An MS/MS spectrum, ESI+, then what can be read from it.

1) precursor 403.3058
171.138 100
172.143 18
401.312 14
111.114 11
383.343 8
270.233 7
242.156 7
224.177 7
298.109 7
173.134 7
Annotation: [M+H]+ of C22H42O6; a weak lead is Triethylene glycol bis(2-ethylhexanoate), CCCCC(CC)C(=O)OCCOCCOCCOC(=O)C(CC)CCCC or something close to it. A better scan would help confirm this. Confidence 0.53. RT 7.4 min.
Peaks:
  171.138 C10H19O2+
  173.134 C13H17+
Candidates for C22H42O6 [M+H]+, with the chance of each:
  29% Triethylene glycol bis(2-ethylhexanoate), CCCCC(CC)C(=O)OCCOCCOCCOC(=O)C(CC)CCCC
  5% 2-[2-(2-octanoyloxyethoxy)ethoxy]ethyl octanoate, CCCCCCCC(=O)OCCOCCOCCOC(=O)CCCCCCC
  3% CC(C)(C)CCCC(=O)OCCOCCOCCOC(=O)CCCC(C)(C)C
  3% 2-[2-[2-(2-ethylhexanoyloxy)ethoxy]ethoxy]ethyl octanoate, CCCCCCCC(=O)OCCOCCOCCOC(=O)C(CC)CCCC
  3% CC(C)CCCCC(=O)OCCOCCOCCOC(=O)CCCCC(C)C
  57% none of these

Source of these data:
Source: Homo sapiens
Instrument: maXis
Preparation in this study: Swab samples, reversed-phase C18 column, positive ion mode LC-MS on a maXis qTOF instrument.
Sample metadata: method: C18 column, positive mode, maXis; material: swab, eye
Dataset: Surferbiome Morocco
Keywords: surferbiome, americangut
